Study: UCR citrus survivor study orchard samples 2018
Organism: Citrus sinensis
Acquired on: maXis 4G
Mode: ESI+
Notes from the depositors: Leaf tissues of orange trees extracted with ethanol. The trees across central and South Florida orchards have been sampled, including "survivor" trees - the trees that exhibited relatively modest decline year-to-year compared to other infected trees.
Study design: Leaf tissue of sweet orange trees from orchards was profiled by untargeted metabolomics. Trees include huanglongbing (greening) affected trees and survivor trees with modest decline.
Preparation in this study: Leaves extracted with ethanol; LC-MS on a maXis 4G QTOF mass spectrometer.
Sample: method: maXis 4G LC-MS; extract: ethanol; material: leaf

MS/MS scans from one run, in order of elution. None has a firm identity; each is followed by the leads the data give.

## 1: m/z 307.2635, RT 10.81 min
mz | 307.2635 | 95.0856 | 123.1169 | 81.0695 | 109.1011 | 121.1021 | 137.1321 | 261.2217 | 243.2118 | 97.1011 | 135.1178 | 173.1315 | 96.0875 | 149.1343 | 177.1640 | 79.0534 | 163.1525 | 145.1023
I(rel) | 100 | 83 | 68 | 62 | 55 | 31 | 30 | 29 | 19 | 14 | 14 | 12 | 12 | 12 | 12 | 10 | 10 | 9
ann | precursor | C7H11+ | C9H15+ | C6H9+ | C8H13+ | C9H13+ | C10H17+ | C18H29O+ (C2H6O lost) | C18H27+ (C2H8O2 lost) | C7H13+ | C10H15+ | - | - | - | C13H21+ | C6H7+ | - | -
Interpretation: Ion C20H35O2+, likely [M+H]+ of C20H34O2; structure open. Class: Fatty Acyls.

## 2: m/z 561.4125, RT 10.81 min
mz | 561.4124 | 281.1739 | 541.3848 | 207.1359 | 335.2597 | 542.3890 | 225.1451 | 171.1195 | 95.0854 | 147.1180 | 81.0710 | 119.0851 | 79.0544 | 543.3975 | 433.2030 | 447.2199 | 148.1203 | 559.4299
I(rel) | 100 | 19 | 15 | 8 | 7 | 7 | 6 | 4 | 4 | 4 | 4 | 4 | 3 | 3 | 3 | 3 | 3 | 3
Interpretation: Tentative composition C32H58NaO6+. Another ion of the same compound would help confirm this.

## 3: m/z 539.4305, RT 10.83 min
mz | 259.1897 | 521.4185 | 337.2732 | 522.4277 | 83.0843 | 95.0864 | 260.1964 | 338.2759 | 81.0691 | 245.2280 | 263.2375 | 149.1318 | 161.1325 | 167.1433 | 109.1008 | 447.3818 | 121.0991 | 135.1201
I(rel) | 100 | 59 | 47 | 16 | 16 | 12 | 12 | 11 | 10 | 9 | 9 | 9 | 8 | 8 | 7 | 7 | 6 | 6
ann | C14H27O4+ | C32H57O5+ (H2O lost) | C21H37O3+ | C32H58O5+• | - | C7H11+ | - | - | C6H9+ | - | C18H31O+ | C11H17+ | C12H17+ | C11H19O+ | C8H13+ | - | - | -
Interpretation: Tentative composition C32H59O6+. A better scan would help confirm this.
